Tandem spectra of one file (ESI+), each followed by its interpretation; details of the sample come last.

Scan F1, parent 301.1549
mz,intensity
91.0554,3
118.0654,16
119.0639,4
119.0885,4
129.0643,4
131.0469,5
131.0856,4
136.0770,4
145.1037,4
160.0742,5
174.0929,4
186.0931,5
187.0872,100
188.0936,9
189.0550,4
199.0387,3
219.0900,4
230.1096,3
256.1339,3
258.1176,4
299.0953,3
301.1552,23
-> Candidate ion formulas, none certain: C17H21N2O3+ (score 0.66, explains 43%). If right, neutral C17H20N2O3, [M+H]+. If C17H21N2O3+: main product ions: 187.0872 C11H11N2O+, 118.0654 C8H8N+. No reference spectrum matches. It comes off at 6.1 min.

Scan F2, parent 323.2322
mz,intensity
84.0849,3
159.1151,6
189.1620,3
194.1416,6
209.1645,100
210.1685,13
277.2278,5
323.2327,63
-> Tentative composition C18H31N2O3+. (p = 0.64). It comes off at 6.9 min.
Peak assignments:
  323.2327 = precursor
  277.2278 = C17H29N2O+ loss of CH2O2
  209.1645 = C12H21N2O+

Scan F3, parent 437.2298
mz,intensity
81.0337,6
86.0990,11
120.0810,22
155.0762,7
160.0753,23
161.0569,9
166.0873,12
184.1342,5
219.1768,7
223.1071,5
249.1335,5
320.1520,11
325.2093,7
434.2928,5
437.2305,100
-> Small ions: 120.0810 C8H10N+, 81.0337 C5H5O+. No confident formula. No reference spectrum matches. It comes off at 6.8 min.

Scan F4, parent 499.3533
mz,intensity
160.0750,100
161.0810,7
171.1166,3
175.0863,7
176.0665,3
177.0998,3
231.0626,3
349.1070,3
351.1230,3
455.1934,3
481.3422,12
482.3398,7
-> C30H47N2O4+; most likely C30H46N2O4 as [M+H]+. No structure assigned. (p = 0.84). It comes off at 7.3 min.
Peak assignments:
  481.3422 = C30H45N2O3+ loss of H2O
  175.0863 = C10H11N2O+
  160.0750 = C10H10NO+

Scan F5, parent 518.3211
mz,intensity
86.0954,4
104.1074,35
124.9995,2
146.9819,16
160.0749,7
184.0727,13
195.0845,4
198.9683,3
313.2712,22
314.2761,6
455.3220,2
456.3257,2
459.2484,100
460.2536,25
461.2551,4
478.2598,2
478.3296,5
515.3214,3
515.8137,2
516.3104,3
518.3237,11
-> Likely the lipid LPC 16:0 (C24H50NO7P, [M+Na]+). Another ion of the same compound would help confirm this. (p = 0.72). It comes off at 7.0 min.
Peak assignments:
  518.3237 = precursor
  478.3296 = C24H49NO6P+ loss of HNaO
  459.2484 = C21H41NaO7P+ loss of C3H9N
  160.0749 = C10H10NO+
  146.9819 = C2H5NaO4P+
  104.1074 = C5H14NO+

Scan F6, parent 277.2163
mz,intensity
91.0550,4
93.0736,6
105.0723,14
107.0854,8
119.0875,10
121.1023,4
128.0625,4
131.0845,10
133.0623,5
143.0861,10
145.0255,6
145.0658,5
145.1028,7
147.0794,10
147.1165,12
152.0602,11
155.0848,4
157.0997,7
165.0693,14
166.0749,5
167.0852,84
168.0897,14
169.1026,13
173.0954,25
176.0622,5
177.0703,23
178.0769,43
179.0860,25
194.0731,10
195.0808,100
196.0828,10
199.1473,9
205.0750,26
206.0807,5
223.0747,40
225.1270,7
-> Tentative composition C18H29O2+. This spectrum alone may not be enough to confirm it. Some main peaks are unassigned, so the spectrum may be mixed. It comes off at 7.0 min.

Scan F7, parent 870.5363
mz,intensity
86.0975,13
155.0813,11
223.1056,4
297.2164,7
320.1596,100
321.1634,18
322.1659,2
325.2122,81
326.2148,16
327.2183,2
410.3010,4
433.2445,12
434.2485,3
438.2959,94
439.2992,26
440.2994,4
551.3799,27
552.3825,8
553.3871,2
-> Tentative composition C45H72N7O10+. (p = 0.64). It comes off at 6.8 min.
Peak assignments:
  438.2959 = C23H40N3O5+
  410.3010 = C22H40N3O4+
  325.2122 = C17H29N2O4+
  155.0813 = C7H11N2O2+

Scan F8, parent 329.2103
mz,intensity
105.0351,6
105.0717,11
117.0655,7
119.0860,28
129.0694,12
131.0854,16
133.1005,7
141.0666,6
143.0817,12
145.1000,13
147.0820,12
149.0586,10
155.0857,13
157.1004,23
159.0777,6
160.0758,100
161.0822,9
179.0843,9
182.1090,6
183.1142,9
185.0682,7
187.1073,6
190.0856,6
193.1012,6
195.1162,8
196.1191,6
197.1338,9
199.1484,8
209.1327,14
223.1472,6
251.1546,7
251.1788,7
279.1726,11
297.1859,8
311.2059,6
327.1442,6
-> C21H29O3+; most likely C21H28O3 as [M+H]+. No structure assigned. Some main peaks are unassigned, so the spectrum may be mixed. It comes off at 6.4 min.

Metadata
Source given for the study: food metagenome
Mass spectrometer: maXis
Preparation in this study: Standard ethanol extraction; C18 reversed-phase UHPLC; Bruker maXis Impact QTOF, positive polarity data-dependent LC-MS/MS.
Sample metadata: method: dilution 1x; material: AA Kenyan coffee beans raw; extract: ethanol
Data set: GFOP - Food - Plate16 fruit/veg
Repository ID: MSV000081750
